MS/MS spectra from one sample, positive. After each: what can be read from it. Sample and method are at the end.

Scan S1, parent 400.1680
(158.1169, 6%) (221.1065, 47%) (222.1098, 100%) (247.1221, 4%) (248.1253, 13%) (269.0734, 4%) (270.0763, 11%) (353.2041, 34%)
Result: Composition C21H26N3O3S+; not identified further. This scan alone may not settle the call. Some main peaks are unassigned, so the spectrum may be mixed. Observed at 617 s.

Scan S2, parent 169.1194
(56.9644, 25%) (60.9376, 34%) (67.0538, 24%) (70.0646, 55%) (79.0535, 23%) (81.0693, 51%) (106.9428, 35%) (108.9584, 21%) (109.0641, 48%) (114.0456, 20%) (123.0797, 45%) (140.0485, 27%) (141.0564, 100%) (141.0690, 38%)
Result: Small ions: 123.0797 C8H11O+, 109.0641 C7H9O+. Observed at 621 s.

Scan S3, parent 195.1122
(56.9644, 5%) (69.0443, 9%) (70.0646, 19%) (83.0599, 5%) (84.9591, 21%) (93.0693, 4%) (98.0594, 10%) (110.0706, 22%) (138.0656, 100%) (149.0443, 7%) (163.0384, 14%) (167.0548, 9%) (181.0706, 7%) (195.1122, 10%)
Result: Ion formula probably C10H15N2O2+. Another ion of the same compound would help confirm this. Some main peaks are unassigned, so the spectrum may be mixed. Observed at 661 s.

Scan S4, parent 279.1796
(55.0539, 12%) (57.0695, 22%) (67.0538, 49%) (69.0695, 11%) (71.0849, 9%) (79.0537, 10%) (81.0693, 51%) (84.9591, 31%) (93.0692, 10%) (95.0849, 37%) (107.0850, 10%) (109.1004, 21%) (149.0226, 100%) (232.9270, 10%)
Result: Small ions: 79.0537 C6H7+, 71.0849 C5H11+, 69.0695 C5H9+, 67.0538 C5H7+, 57.0695 C4H9+, 55.0539 C4H7+. Observed at 663 s.

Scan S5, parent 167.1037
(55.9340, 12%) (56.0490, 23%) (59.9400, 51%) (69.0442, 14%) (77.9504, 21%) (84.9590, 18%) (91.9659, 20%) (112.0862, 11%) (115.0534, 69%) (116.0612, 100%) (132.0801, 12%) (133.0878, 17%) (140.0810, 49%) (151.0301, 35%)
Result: Small ions: 140.0810 C6H10N3O+, 112.0862 C5H10N3+. Observed at 687 s.

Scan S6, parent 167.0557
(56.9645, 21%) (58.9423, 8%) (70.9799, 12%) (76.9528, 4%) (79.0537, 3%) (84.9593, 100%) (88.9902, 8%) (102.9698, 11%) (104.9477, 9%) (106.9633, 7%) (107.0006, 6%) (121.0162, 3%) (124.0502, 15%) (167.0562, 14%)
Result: Ion formula probably C6H7N4O2+. This scan alone may not settle the call. Some main peaks are unassigned, so the spectrum may be mixed. Observed at 697 s.

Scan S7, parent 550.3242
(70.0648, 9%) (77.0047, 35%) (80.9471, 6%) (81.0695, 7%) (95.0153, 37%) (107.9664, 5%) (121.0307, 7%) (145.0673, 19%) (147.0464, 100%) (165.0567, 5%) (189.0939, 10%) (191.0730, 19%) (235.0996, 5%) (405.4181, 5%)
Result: Small ions: 81.0695 C6H9+, 70.0648 C4H8N+. Observed at 719 s.

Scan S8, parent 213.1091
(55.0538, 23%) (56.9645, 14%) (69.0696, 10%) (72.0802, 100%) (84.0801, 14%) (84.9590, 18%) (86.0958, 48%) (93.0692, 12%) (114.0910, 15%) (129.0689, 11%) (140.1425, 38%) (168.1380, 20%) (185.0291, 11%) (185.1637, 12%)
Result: Small ions: 84.0801 C5H10N+, 72.0802 C4H10N+, 69.0696 C5H9+, 55.0538 C4H7+. Observed at 722 s.

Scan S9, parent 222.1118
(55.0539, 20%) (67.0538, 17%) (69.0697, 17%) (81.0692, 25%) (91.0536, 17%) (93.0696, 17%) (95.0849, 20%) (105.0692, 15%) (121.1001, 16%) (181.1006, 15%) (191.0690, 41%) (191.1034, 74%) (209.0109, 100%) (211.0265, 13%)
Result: Ion formula probably C12H16NO3+. Estimated probability 0.80. Observed at 728 s.
Peak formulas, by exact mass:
191.0690 C11H11O3+ (loss of CH5N)
121.1001 C9H13+
105.0692 C8H9+
95.0849 C7H11+
93.0696 C7H9+
91.0536 C7H7+
81.0692 C6H9+
69.0697 C5H9+
67.0538 C5H7+
55.0539 C4H7+

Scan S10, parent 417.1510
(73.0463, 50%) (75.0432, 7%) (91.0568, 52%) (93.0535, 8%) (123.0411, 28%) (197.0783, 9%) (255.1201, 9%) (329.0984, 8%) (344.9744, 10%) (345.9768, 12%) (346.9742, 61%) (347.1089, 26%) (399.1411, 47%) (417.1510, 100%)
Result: Ion formula probably C20H26NaO8+. Observed at 731 s.

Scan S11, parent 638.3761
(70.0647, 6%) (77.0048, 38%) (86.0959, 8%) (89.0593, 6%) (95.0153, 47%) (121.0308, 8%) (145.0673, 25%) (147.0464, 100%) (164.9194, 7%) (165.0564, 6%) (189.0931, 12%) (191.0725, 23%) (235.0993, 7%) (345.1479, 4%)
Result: Small ions: 89.0593 C4H9O2+, 86.0959 C5H12N+, 70.0647 C4H8N+. Observed at 733 s.

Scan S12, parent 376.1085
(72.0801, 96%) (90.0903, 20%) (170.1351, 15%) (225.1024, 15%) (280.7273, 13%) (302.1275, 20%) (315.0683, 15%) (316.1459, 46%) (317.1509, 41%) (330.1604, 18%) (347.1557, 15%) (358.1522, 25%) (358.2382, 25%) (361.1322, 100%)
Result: Composition C19H19N3NaO2S+; not identified further. Another ion of the same compound would help confirm this. Observed at 739 s.

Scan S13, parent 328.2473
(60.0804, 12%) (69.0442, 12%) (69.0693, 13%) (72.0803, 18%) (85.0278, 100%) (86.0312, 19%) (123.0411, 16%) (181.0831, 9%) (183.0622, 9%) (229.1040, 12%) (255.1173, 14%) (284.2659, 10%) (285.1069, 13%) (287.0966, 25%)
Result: Likely formula C18H33NO4 ([M+H]+, ion C18H34NO4+). Class: Fatty Acyls. Estimated probability 0.79. Observed at 742 s.
Peak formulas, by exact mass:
85.0278 C4H5O2+
72.0803 C4H10N+
69.0693 C5H9+
60.0804 C3H10N+

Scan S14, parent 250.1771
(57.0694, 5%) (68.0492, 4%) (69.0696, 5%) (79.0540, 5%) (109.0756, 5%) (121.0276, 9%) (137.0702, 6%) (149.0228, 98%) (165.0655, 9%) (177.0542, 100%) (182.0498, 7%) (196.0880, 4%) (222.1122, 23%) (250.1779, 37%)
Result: Composition C13H25NNaO2+; not identified further. Another ion of the same compound would help confirm this. Some main peaks are unassigned, so the spectrum may be mixed. Observed at 752 s.

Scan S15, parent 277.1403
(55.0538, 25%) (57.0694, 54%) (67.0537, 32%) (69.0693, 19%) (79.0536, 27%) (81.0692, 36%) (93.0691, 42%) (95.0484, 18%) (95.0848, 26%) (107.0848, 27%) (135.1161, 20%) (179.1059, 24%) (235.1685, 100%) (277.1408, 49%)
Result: Likely formula C14H22O4 ([M+Na]+, ion C14H22NaO4+). Estimated probability 0.83. Observed at 754 s.
Peak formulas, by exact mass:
277.1408 C14H22NaO4+ (precursor)
179.1059 C11H15O2+ (loss of C3H7NaO2)
135.1161 C10H15+
107.0848 C8H11+
95.0848 C7H11+
95.0484 C6H7O+
93.0691 C7H9+
81.0692 C6H9+
79.0536 C6H7+
69.0693 C5H9+
67.0537 C5H7+
57.0694 C4H9+
55.0538 C4H7+

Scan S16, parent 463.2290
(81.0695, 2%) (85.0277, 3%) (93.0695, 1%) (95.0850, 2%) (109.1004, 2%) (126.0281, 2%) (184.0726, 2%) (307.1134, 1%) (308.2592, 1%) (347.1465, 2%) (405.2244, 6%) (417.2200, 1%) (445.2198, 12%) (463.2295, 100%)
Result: Ion formula probably C23H36NaO8+. Estimated probability 0.55. Observed at 757 s.
Peak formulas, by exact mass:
463.2295 C23H36NaO8+ (precursor)
405.2244 C23H33O6+ (loss of H3NaO2)
307.1134 C14H20NaO6+
184.0726 C9H12O4+•
109.1004 C8H13+
95.0850 C7H11+
93.0695 C7H9+
85.0277 C4H5O2+
81.0695 C6H9+

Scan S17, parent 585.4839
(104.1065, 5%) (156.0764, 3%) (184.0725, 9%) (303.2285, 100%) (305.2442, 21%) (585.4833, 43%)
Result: Tentatively 11-[(9Z,12Z)-octadeca-9,12-dienoyl]oxyoctadecanoic acid, CCCCCC=CCC=CCCCCCCCC(=O)OC(CCCCCCC)CCCCCCCCCC(=O)O or a related isomer (C36H66O4, [M+Na]+). Estimated probability 0.51. Observed at 758 s.
Peak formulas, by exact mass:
585.4833 C36H66NaO4+ (precursor)
305.2442 C18H34NaO2+
303.2285 C18H32NaO2+
Possible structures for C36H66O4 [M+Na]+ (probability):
FAHFA 36:2, CCCCCCCCC=CCCCCCCCC(=O)OC(C=CCCCCCCCC)CCCCCCC(=O)O 0.10
12-[(9Z,12Z)-octadeca-9,12-dienoyl]oxyoctadecanoic acid, CCCCCC=CCC=CCCCCCCCC(=O)OC(CCCCCC)CCCCCCCCCCC(=O)O 0.10
10-[(9Z,12Z)-octadeca-9,12-dienoyl]oxyoctadecanoic acid, CCCCCC=CCC=CCCCCCCCC(=O)OC(CCCCCCCC)CCCCCCCCC(=O)O 0.06
[(Z)-octadec-9-enoyl] (Z)-octadec-9-eneperoxoate, CCCCCCCCC=CCCCCCCCC(=O)OOC(=O)CCCCCCCC=CCCCCCCCC 0.05
11-[(9Z,12Z)-octadeca-9,12-dienoyl]oxyoctadecanoic acid, CCCCCC=CCC=CCCCCCCCC(=O)OC(CCCCCCC)CCCCCCCCCC(=O)O 0.04
other 0.65

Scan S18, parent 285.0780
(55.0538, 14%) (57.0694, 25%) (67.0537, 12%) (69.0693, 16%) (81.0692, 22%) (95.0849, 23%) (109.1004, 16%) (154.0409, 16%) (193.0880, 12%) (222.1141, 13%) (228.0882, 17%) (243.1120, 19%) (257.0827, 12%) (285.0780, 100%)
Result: Likely formula C16H13ClN2O ([M+H]+, ion C16H14ClN2O+). This scan alone may not settle the call. Estimated probability 0.93. Observed at 758 s.
Peak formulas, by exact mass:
285.0780 C16H14ClN2O+ (precursor)
257.0827 C15H14ClN2+ (loss of CO)
222.1141 C15H14N2+•
193.0880 C14H11N+•
154.0409 C8H9ClN+
81.0692 C6H9+
69.0693 C5H9+
67.0537 C5H7+
57.0694 C4H9+
55.0538 C4H7+

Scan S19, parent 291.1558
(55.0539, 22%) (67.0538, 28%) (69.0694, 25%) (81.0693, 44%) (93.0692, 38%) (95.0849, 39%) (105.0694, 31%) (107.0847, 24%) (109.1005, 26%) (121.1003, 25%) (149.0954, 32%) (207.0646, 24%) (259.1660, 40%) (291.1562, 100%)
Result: Likely formula C15H24O4 ([M+Na]+, ion C15H24NaO4+). Estimated probability 0.81. Observed at 759 s.
Peak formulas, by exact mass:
291.1562 C15H24NaO4+ (precursor)
149.0954 C10H13O+
121.1003 C9H13+
109.1005 C8H13+
107.0847 C8H11+
105.0694 C8H9+
95.0849 C7H11+
93.0692 C7H9+
81.0693 C6H9+
69.0694 C5H9+
67.0538 C5H7+
55.0539 C4H7+

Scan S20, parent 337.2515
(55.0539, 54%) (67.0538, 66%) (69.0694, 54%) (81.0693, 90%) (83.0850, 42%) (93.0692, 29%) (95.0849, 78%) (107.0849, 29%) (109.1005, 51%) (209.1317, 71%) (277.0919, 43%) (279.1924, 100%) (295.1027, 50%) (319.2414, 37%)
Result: Ion formula probably C24H33O+. This scan alone may not settle the call. Estimated probability 0.90. Observed at 760 s.
Peak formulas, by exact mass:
209.1317 C16H17+
109.1005 C8H13+
107.0849 C8H11+
95.0849 C7H11+
93.0692 C7H9+
83.0850 C6H11+
81.0693 C6H9+
69.0694 C5H9+
67.0538 C5H7+
55.0539 C4H7+

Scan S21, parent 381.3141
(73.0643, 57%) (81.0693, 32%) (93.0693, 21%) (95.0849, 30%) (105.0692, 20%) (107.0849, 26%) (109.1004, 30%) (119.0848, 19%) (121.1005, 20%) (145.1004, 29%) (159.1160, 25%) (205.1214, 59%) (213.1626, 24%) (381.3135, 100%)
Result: Small ions: 159.1160 C12H15+, 145.1004 C11H13+, 121.1005 C9H13+, 119.0848 C9H11+, 109.1004 C8H13+, 107.0849 C8H11+, 105.0692 C8H9+, 95.0849 C7H11+, 93.0693 C7H9+, 81.0693 C6H9+, 73.0643 C4H9O+. Observed at 760 s.

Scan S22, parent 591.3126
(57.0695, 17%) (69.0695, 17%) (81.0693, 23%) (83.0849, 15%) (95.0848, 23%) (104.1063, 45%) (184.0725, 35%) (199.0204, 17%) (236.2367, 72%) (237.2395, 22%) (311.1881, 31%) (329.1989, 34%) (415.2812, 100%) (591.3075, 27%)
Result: Small ions: 104.1063 C5H14NO+, 95.0848 C7H11+, 83.0849 C6H11+, 81.0693 C6H9+, 69.0695 C5H9+, 57.0695 C4H9+. Observed at 764 s.

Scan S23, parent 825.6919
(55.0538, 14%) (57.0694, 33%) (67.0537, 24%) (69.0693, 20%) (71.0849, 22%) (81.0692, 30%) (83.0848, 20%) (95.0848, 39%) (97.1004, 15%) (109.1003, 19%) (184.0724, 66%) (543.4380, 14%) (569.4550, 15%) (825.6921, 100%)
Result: Small ions: 109.1003 C8H13+, 97.1004 C7H13+, 95.0848 C7H11+, 83.0848 C6H11+, 81.0692 C6H9+, 71.0849 C5H11+, 69.0693 C5H9+, 67.0537 C5H7+, 57.0694 C4H9+, 55.0538 C4H7+. Observed at 764 s.

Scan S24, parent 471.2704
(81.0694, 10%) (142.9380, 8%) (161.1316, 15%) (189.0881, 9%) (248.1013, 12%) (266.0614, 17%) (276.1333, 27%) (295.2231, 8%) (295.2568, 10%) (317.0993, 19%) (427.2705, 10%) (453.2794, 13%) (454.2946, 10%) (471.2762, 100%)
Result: Small ions: 161.1316 C12H17+, 81.0694 C6H9+. Observed at 764 s.

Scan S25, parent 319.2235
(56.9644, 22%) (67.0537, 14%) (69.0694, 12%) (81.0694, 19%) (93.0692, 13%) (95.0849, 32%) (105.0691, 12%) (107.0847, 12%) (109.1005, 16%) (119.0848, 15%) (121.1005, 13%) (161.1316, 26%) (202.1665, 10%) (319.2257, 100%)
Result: Small ions: 121.1005 C9H13+, 119.0848 C9H11+, 109.1005 C8H13+, 107.0847 C8H11+, 105.0691 C8H9+, 95.0849 C7H11+, 93.0692 C7H9+, 81.0694 C6H9+, 69.0694 C5H9+, 67.0537 C5H7+. Observed at 764 s.

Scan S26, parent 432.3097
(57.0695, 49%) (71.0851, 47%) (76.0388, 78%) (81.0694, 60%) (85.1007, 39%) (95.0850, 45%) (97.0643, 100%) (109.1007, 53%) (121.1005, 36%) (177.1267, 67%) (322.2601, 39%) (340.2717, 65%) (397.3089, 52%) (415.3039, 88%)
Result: Tentatively Glycoursodeoxycholic acid, CC(CCC(=O)NCC(=O)O)C1CCC2C3C(O)CC4CC(O)CCC4(C)C3CCC12C or a related isomer (C26H43NO5, [M+H-H2O]+). Class: Steroids and steroid derivatives. Estimated probability 0.51. Observed at 765 s.
Peak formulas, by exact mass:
177.1267 C12H17O+
121.1005 C9H13+
109.1007 C8H13+
97.0643 C6H9O+
95.0850 C7H11+
85.1007 C6H13+
81.0694 C6H9+
76.0388 C2H6NO2+
71.0851 C5H11+
57.0695 C4H9+

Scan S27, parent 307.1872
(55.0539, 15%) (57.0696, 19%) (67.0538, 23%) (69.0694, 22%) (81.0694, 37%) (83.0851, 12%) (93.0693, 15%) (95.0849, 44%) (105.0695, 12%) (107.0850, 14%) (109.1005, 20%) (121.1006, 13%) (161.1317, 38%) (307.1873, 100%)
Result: Ion formula probably C18H27O4+. Estimated probability 0.72. Observed at 765 s.
Peak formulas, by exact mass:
307.1873 C18H27O4+ (precursor)
161.1317 C12H17+
121.1006 C9H13+
109.1005 C8H13+
107.0850 C8H11+
105.0695 C8H9+
95.0849 C7H11+
93.0693 C7H9+
83.0851 C6H11+
81.0694 C6H9+
69.0694 C5H9+
67.0538 C5H7+
57.0696 C4H9+
55.0539 C4H7+

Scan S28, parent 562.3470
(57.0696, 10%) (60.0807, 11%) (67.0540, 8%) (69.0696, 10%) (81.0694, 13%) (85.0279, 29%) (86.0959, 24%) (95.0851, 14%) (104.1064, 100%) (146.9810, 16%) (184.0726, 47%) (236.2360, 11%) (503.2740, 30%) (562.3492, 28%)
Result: A weak lead: LPC 18:0;O, C26H54NO8P, [M+Na]+. Another ion of the same compound would help confirm this. Estimated probability 0.75. Observed at 765 s.
Peak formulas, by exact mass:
562.3492 C26H54NNaO8P+ (precursor)
236.2360 C16H30N+
146.9810 C2H5NaO4P+
104.1064 C5H14NO+
95.0851 C7H11+
86.0959 C5H12N+
85.0279 C4H5O2+
81.0694 C6H9+
69.0696 C5H9+
67.0540 C5H7+
60.0807 C3H10N+
57.0696 C4H9+

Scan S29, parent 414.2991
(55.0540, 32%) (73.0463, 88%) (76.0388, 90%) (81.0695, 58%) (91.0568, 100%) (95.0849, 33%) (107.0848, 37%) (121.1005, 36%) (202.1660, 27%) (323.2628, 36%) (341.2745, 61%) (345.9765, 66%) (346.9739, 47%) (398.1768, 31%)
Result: Ion formula probably C26H40NO3+. Observed at 766 s.

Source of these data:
Species: Homo sapiens
Instrument: Orbitrap Fusion Lumos
This injection: extract: cold ethanol protein precipitation; material: plasma (NIST SRM 1950); method: C18 HSS T3, positive mode
Study: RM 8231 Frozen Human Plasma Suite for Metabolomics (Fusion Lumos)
